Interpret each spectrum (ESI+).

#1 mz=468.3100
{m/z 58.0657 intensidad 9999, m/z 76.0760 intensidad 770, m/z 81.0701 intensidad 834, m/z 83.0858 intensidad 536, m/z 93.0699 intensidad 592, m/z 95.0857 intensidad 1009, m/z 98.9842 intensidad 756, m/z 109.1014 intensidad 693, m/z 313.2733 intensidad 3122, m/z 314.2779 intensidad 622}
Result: Low-mass fragments fit 109.1014 C8H13+, 95.0857 C7H11+, 93.0699 C7H9+, 83.0858 C6H11+, 81.0701 C6H9+, 76.0760 C3H10NO+, 58.0657 C3H8N+. Ranked ion formulas (unconfirmed): C22H47NO7P+ (score 0.24, explains 92%). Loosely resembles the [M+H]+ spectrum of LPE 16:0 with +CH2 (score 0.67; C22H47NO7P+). RT 309 s.

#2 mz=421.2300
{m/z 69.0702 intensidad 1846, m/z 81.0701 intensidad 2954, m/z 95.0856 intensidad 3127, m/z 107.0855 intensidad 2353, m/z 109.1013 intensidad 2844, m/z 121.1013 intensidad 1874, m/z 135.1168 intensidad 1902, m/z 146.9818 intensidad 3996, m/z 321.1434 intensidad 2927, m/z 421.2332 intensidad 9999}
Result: C18H39O7P, seen as [M+Na]+; assigned to Tri(butoxyethyl)phosphate, CCCCOCCOP(=O)(OCCOCCCC)OCCOCCCC. This scan alone may not settle the call. RT 318 s.
Chance of each structure for C18H39O7P [M+Na]+: 91% Tri(butoxyethyl)phosphate, CCCCOCCOP(=O)(OCCOCCCC)OCCOCCCC | 9% something else
Peaks: 421.2332 C18H39NaO7P+ precursor | 321.1434 C12H27NaO6P+ | 146.9818 C2H5NaO4P+ | 135.1168 C10H15+ | 121.1013 C9H13+ | 109.1013 C8H13+ | 107.0855 C8H11+ | 95.0856 C7H11+ | 81.0701 C6H9+ | 69.0702 C5H9+

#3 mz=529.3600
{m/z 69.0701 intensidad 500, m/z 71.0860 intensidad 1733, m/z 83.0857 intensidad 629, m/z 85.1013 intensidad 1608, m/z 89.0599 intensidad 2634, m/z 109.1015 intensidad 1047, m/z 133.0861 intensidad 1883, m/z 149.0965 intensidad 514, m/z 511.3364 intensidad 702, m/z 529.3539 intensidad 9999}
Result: Low-mass fragments fit 109.1015 C8H13+, 89.0599 C4H9O2+, 85.1013 C6H13+, 83.0857 C6H11+, 71.0860 C5H11+, 69.0701 C5H9+. Ranked ion formulas (unconfirmed): C25H53O11+ (score 0.13, explains 88%). RT 305 s.

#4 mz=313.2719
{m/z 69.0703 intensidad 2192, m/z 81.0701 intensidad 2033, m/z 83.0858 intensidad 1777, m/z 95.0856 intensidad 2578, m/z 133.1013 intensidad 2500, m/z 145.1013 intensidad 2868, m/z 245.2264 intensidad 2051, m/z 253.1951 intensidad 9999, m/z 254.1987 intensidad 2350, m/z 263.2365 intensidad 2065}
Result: Ion formula C19H37O3+; adduct and structure open. May be an in-source fragment. RT 311 s.
Peaks: 263.2365 C18H31O+ | 245.2264 C18H29+ | 145.1013 C11H13+ | 133.1013 C10H13+ | 95.0856 C7H11+ | 83.0858 C6H11+ | 81.0701 C6H9+ | 69.0703 C5H9+

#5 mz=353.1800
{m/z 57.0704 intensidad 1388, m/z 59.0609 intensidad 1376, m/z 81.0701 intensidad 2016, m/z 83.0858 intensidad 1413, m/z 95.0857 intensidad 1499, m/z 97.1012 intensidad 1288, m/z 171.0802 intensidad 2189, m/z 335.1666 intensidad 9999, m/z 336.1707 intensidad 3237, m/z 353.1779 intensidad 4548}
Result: Low-mass fragments fit 97.1012 C7H13+, 95.0857 C7H11+, 83.0858 C6H11+, 81.0701 C6H9+, 59.0609 C2H7N2+, 57.0704 C4H9+. RT 317 s.

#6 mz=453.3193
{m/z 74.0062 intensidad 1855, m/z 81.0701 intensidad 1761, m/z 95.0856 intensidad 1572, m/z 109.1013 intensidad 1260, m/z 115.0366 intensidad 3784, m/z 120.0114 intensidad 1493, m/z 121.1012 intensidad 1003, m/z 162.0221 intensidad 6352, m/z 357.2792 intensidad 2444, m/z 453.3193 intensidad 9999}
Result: Tentative composition C24H46NaO6+. This scan alone may not settle the call. RT 318 s.
Peaks: 453.3193 C24H46NaO6+ precursor | 121.1012 C9H13+ | 115.0366 C3H8NaO3+ | 109.1013 C8H13+ | 95.0856 C7H11+ | 81.0701 C6H9+

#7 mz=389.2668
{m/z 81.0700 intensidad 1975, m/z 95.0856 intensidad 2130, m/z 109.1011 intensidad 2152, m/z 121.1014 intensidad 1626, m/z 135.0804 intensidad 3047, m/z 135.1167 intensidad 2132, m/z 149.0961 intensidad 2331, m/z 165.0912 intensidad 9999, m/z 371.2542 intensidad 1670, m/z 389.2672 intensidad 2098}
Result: Likely formula C24H36O4 ([M+H]+, ion C24H37O4+). This scan alone may not settle the call. RT 314 s.
Peaks: 389.2672 C24H37O4+ precursor | 165.0912 C10H13O2+ | 149.0961 C10H13O+ | 135.1167 C10H15+ | 135.0804 C9H11O+ | 121.1014 C9H13+ | 109.1011 C8H13+ | 95.0856 C7H11+ | 81.0700 C6H9+

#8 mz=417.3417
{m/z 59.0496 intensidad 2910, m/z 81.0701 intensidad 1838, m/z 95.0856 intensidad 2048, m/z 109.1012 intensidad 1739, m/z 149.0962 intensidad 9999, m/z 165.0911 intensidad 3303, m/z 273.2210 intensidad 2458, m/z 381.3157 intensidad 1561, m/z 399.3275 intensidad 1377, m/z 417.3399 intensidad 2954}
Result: Low-mass fragments fit 109.1012 C8H13+, 95.0856 C7H11+, 81.0701 C6H9+, 59.0496 C3H7O+. RT 316 s.

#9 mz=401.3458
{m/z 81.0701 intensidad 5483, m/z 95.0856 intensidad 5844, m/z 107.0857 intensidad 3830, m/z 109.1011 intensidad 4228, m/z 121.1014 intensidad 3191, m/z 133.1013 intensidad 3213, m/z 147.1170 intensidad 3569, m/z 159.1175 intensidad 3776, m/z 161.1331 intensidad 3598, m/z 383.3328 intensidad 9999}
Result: Low-mass fragments fit 161.1331 C12H17+, 159.1175 C12H15+, 147.1170 C11H15+, 133.1013 C10H13+, 121.1014 C9H13+, 109.1011 C8H13+, 107.0857 C8H11+, 95.0856 C7H11+, 81.0701 C6H9+. Ranked ion formulas (unconfirmed): C24H49O2S+ (score 0.21, explains 87%). RT 294 s.

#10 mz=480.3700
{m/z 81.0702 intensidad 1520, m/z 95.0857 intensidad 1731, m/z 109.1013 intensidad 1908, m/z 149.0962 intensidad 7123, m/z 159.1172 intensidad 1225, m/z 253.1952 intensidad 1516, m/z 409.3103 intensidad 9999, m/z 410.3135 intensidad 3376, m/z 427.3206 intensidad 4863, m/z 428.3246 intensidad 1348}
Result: Likely formula C28H46O5 ([M+NH4]+, ion C28H50NO5+). This scan alone may not settle the call. RT 305 s.
Peaks: 427.3206 C28H43O3+ | 409.3103 C28H41O2+ | 253.1952 C19H25+ | 159.1172 C12H15+ | 149.0962 C10H13O+ | 109.1013 C8H13+ | 95.0857 C7H11+ | 81.0702 C6H9+

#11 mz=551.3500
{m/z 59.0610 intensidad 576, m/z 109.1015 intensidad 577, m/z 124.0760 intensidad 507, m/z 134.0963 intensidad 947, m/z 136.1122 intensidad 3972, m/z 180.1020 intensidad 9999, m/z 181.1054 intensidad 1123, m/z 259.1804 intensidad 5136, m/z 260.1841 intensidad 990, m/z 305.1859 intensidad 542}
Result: Low-mass fragments fit 136.1122 C9H14N+, 134.0963 C9H12N+, 109.1015 C8H13+, 59.0610 C2H7N2+. Ranked ion formulas (unconfirmed): C30H51N2O5S+ (score 0.09, explains 100%). RT 300 s.

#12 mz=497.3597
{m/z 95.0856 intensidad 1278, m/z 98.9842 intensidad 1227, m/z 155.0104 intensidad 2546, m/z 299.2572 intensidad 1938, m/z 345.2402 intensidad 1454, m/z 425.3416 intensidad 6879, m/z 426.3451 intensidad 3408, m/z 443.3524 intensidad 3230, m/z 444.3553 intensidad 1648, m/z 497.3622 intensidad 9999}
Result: Tentative composition C30H50NaO4+. RT 315 s.
Peaks: 497.3622 C30H50NaO4+ precursor | 299.2572 C18H35O3+ | 95.0856 C7H11+

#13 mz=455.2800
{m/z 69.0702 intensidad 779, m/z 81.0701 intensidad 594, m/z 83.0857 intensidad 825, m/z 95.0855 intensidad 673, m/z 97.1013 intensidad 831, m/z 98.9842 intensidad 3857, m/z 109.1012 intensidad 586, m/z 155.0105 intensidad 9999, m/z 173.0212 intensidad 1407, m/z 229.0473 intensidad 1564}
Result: A weak lead: LPG O-15:1, C21H43O8P, [M+H]+. RT 314 s.
Peaks: 229.0473 C6H14O7P+ | 173.0212 C3H10O6P+ | 155.0105 C3H8O5P+ | 109.1012 C8H13+ | 98.9842 H4O4P+ | 97.1013 C7H13+ | 95.0855 C7H11+ | 83.0857 C6H11+ | 81.0701 C6H9+ | 69.0702 C5H9+

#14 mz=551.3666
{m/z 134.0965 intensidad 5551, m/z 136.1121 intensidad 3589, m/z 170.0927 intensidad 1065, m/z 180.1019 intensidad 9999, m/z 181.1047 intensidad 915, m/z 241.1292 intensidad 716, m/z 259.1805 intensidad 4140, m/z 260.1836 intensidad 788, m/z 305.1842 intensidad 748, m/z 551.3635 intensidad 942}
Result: Low-mass fragments fit 136.1121 C9H14N+, 134.0965 C9H12N+. RT 296 s.

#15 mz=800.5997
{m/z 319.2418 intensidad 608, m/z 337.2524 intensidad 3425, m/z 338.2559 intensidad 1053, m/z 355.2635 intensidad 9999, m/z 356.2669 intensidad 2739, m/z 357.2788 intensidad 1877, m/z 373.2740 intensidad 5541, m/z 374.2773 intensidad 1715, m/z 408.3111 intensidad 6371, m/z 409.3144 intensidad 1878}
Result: Tentative composition C48H82NO8+. This ion alone may not settle the call. RT 299 s.
Peaks: 408.3111 C24H42NO4+ | 373.2740 C24H37O3+ | 357.2788 C24H37O2+ | 355.2635 C24H35O2+ | 337.2524 C24H33O+ | 319.2418 C24H31+

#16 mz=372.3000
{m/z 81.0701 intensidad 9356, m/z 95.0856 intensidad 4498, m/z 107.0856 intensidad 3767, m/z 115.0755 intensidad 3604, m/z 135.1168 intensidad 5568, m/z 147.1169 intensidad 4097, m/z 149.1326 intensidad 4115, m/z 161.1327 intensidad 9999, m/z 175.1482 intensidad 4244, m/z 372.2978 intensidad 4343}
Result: Low-mass fragments fit 161.1327 C12H17+, 149.1326 C11H17+, 147.1169 C11H15+, 135.1168 C10H15+, 107.0856 C8H11+, 95.0856 C7H11+, 81.0701 C6H9+. Ranked ion formulas (unconfirmed): C23H38N3O+ (score 0.22, explains 95%). RT 306 s.

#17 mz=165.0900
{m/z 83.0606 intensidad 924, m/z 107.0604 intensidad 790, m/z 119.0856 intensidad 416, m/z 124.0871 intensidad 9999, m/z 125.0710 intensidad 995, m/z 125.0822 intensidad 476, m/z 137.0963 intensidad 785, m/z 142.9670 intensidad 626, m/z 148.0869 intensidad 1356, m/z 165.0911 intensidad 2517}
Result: Likely formula C10H12O2 ([M+H]+, ion C10H13O2+). RT 308 s.

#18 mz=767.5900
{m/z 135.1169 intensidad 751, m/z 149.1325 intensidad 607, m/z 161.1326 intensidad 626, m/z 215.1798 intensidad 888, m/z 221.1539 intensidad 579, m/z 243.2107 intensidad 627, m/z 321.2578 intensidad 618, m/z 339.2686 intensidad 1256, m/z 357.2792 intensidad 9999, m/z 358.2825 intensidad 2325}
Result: Low-mass fragments fit 161.1326 C12H17+, 149.1325 C11H17+, 135.1169 C10H15+. RT 299 s.

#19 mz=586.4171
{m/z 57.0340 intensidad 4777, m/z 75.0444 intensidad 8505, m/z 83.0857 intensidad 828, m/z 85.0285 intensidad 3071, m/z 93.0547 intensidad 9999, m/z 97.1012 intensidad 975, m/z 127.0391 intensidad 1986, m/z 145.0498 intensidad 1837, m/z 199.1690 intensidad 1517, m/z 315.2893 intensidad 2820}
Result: Likely formula C28H56O11 ([M+NH4]+, ion C28H60NO11+). RT 306 s.
Peaks: 315.2893 C19H39O3+ | 199.1690 C12H23O2+ | 145.0498 C6H9O4+ | 127.0391 C6H7O3+ | 97.1012 C7H13+ | 93.0547 C3H9O3+ | 85.0285 C4H5O2+ | 83.0857 C6H11+ | 75.0444 C3H7O2+ | 57.0340 C3H5O+

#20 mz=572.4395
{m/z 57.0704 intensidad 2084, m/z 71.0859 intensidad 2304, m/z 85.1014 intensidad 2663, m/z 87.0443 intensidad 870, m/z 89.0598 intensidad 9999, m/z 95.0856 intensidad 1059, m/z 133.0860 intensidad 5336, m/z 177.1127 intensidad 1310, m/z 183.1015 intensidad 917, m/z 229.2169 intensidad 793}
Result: Tentatively CCCCCCCCCCOCCOCCOCCOCCOCCOCCOCCOCCOCCO or a related isomer (C28H58O10, [M+NH4]+). Class: Organooxygen compounds. RT 313 s.
Chance of each structure for C28H58O10 [M+NH4]+: 51% CCCCCCCCCCOCCOCCOCCOCCOCCOCCOCCOCCOCCO | 4% CC(C)CCCCCCCOCCOCCOCCOCCOCCOCCOCCOCCOCCO | 45% something else
Peaks: 229.2169 C14H29O2+ | 183.1015 C10H15O3+ | 177.1127 C8H17O4+ | 133.0860 C6H13O3+ | 95.0856 C7H11+ | 89.0598 C4H9O2+ | 87.0443 C4H7O2+ | 85.1014 C6H13+ | 71.0859 C5H11+ | 57.0704 C4H9+

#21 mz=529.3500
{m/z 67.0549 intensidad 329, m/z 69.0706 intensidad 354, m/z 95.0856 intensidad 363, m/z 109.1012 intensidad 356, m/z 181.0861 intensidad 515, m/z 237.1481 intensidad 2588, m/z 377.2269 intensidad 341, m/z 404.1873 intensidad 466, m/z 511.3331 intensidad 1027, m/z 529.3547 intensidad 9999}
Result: Likely formula C30H50O6 ([M+Na]+, ion C30H50NaO6+). This scan alone may not settle the call. RT 294 s.
Chance of each structure for C30H50O6 [M+Na]+: 5% CC(C)=CCCC(C)(O)C1CCC(C)(C2CCC(C3(C)CCC(C4(C)C=CC(C(C)(C)O)O4)O3)O2)O1 (in silico) | 4% C=C(C)C1CCC(C)(C2CCC3(C)OC(C(=C)CCC(O)C4(C)CCC(C(C)(C)O)O4)CCC3O2)O1 | 3% C=C(C)C1CCC(C)(C2CCC3(C)OC(C(C)=CCC4OC(C(C)(C)O)CCC4(C)O)CCC3O2)O1 | 88% something else
Peaks: 529.3547 C30H50NaO6+ precursor | 237.1481 C14H21O3+ | 181.0861 C10H13O3+ | 109.1012 C8H13+ | 95.0856 C7H11+ | 69.0706 C5H9+ | 67.0549 C5H7+

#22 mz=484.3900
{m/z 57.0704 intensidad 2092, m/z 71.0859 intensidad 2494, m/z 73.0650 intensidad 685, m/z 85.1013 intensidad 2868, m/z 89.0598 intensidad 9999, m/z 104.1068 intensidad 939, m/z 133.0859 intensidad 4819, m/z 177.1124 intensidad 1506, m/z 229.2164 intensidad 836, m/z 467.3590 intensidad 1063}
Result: Low-mass fragments fit 104.1068 C5H14NO+, 89.0598 C4H9O2+, 85.1013 C6H13+, 71.0859 C5H11+, 57.0704 C4H9+. RT 313 s.

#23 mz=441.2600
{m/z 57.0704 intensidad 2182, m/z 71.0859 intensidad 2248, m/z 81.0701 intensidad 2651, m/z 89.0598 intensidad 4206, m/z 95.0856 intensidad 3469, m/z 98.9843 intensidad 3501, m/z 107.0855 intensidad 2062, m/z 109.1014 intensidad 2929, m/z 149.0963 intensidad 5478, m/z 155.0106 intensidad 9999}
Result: A weak lead: LPG O-14:1, C20H41O8P, [M+H]+. RT 306 s.
Peaks: 155.0106 C3H8O5P+ | 149.0963 C10H13O+ | 109.1014 C8H13+ | 107.0855 C8H11+ | 98.9843 H4O4P+ | 95.0856 C7H11+ | 89.0598 C4H9O2+ | 81.0701 C6H9+ | 71.0859 C5H11+ | 57.0704 C4H9+

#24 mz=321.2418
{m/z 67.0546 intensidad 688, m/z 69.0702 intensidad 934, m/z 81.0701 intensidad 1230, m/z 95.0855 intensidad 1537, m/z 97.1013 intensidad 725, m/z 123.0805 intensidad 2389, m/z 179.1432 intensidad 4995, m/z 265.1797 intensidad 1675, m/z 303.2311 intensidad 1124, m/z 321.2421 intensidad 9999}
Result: A weak lead: FA 20:4;O, C20H32O3, [M+H]+. RT 314 s.
Peaks: 321.2421 C20H33O3+ precursor | 303.2311 C20H31O2+ | 265.1797 C16H25O3+ | 179.1432 C12H19O+ | 123.0805 C8H11O+ | 97.1013 C7H13+ | 95.0855 C7H11+ | 81.0701 C6H9+ | 69.0702 C5H9+ | 67.0546 C5H7+

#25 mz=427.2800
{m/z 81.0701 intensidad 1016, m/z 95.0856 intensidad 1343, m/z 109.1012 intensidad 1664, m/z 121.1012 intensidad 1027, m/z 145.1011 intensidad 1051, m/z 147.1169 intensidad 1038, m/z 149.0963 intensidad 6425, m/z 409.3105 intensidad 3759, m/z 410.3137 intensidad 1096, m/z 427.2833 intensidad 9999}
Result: Likely formula C25H40O4 ([M+Na]+, ion C25H40NaO4+). RT 304 s.
Peaks: 427.2833 C25H40NaO4+ precursor | 149.0963 C10H13O+ | 147.1169 C11H15+ | 145.1011 C11H13+ | 121.1012 C9H13+ | 109.1012 C8H13+ | 95.0856 C7H11+ | 81.0701 C6H9+

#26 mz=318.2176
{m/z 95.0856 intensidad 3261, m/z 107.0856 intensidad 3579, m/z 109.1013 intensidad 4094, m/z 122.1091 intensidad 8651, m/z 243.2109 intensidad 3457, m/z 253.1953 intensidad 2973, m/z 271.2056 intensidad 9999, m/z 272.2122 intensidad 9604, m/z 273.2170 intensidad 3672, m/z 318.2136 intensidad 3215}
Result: Precursor loses CH2O2 to 272.2122. Ranked ion formulas (unconfirmed): C18H28N3O2+ (score 0.76, explains 90%). The first would be C18H27N3O2 as [M+H]+. Under C18H28N3O2+: fragments: 272.2122 C17H26N3+, 109.1013 C8H13+, 107.0856 C8H11+, 95.0856 C7H11+. RT 313 s.

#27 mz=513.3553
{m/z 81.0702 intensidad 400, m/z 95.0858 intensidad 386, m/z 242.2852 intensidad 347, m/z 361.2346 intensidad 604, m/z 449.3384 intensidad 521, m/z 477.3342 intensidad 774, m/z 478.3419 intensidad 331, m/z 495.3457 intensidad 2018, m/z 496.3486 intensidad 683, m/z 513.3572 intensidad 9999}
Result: Tentative composition C32H49O5+. This scan alone may not settle the call. RT 314 s.
Peaks: 513.3572 C32H49O5+ precursor | 495.3457 C32H47O4+ | 478.3419 C32H46O3+• | 477.3342 C32H45O3+ | 95.0858 C7H11+ | 81.0702 C6H9+

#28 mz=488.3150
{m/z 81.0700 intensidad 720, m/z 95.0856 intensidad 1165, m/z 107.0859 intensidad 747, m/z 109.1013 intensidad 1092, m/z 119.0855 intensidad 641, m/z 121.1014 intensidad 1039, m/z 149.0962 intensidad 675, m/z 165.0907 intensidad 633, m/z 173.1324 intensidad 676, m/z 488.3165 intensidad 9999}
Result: Tentatively CSCCNC(=O)CCC(C)C1CCC2C3CCC4CC(O)CCC4(C)C3CC(O)C12C or a related isomer (C27H47NO3S, [M+Na]+). This ion alone may not settle the call. RT 303 s.
Peaks: 488.3165 C27H47NNaO3S+ precursor | 173.1324 C13H17+ | 165.0907 C10H13O2+ | 149.0962 C10H13O+ | 121.1014 C9H13+ | 119.0855 C9H11+ | 109.1013 C8H13+ | 107.0859 C8H11+ | 95.0856 C7H11+ | 81.0700 C6H9+

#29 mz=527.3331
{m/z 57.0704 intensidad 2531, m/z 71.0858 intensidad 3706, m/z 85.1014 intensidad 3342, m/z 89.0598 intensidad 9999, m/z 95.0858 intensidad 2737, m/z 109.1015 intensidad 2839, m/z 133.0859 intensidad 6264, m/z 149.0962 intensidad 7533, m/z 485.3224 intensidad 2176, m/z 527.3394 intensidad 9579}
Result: Precursor loses C2H2O to 485.3224. Low-mass fragments fit 109.1015 C8H13+, 95.0858 C7H11+, 89.0598 C4H9O2+, 85.1014 C6H13+, 71.0858 C5H11+, 57.0704 C4H9+. Ranked ion formulas (unconfirmed): C27H47N2O8+ (score 0.16, explains 100%). RT 307 s.

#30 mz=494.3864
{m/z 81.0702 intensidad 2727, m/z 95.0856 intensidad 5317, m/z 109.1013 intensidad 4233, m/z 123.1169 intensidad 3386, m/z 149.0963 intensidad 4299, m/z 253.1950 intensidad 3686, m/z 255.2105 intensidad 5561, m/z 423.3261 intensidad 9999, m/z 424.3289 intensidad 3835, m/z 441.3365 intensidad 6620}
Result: Likely formula C29H48O5 ([M+NH4]+, ion C29H52NO5+). RT 312 s.
Chance of each structure for C29H48O5 [M+NH4]+: 10% CC(C)C1CC(=O)OC(C(C)C2CCC3C4C(O)C(O)C5CC(O)CCC5(C)C4CCC23C)C1 | 90% something else
Peaks: 441.3365 C29H45O3+ | 423.3261 C29H43O2+ | 255.2105 C19H27+ | 253.1950 C19H25+ | 149.0963 C10H13O+ | 123.1169 C9H15+ | 109.1013 C8H13+ | 95.0856 C7H11+ | 81.0702 C6H9+

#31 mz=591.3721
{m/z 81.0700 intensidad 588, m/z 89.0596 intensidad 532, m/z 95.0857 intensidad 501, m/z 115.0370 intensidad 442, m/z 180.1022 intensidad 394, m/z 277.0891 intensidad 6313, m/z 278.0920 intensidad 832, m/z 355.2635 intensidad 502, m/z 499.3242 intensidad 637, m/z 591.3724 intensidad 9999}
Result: Likely formula C28H56O11 ([M+Na]+, ion C28H56NaO11+). This ion alone may not settle the call. RT 305 s.
Peaks: 591.3724 C28H56NaO11+ precursor | 277.0891 C9H18NaO8+ | 115.0370 C3H8NaO3+ | 95.0857 C7H11+ | 89.0596 C4H9O2+ | 81.0700 C6H9+

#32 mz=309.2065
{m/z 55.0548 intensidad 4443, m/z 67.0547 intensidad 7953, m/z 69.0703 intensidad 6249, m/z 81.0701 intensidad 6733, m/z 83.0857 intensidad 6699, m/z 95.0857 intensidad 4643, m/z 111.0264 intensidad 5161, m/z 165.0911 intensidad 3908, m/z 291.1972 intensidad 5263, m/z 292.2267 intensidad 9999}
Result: Ion formula C18H29O4+; adduct and structure open. RT 310 s.
Peaks: 291.1972 C18H27O3+ | 165.0911 C10H13O2+ | 95.0857 C7H11+ | 83.0857 C6H11+ | 81.0701 C6H9+ | 69.0703 C5H9+ | 67.0547 C5H7+ | 55.0548 C4H7+

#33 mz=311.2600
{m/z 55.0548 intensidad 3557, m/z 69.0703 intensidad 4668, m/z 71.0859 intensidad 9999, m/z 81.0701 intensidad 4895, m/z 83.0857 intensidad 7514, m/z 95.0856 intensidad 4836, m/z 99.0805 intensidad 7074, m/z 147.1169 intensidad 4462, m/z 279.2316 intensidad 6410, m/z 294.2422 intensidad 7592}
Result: A weak lead: FA 18:2;O methyl ester, C19H34O3, [M+H]+. RT 318 s.
Peaks: 279.2316 C18H31O2+ | 147.1169 C11H15+ | 99.0805 C6H11O+ | 95.0856 C7H11+ | 83.0857 C6H11+ | 81.0701 C6H9+ | 71.0859 C5H11+ | 69.0703 C5H9+ | 55.0548 C4H7+

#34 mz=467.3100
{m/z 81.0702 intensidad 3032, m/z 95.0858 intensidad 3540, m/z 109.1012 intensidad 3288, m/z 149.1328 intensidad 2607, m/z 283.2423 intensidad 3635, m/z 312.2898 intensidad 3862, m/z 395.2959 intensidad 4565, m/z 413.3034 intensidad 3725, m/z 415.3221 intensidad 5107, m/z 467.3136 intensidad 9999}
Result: Tentative composition C28H44NaO4+. This scan alone may not settle the call. RT 296 s.
Peaks: 467.3136 C28H44NaO4+ precursor | 415.3221 C27H43O3+ | 395.2959 C27H39O2+ | 283.2423 C21H31+ | 149.1328 C11H17+ | 109.1012 C8H13+ | 95.0858 C7H11+ | 81.0702 C6H9+

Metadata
Organism: Rattus norvegicus
MS platform: Q Exactive
Material: feces
Project: ONR RatStudy
Tags: Sleep Deprivation
Repository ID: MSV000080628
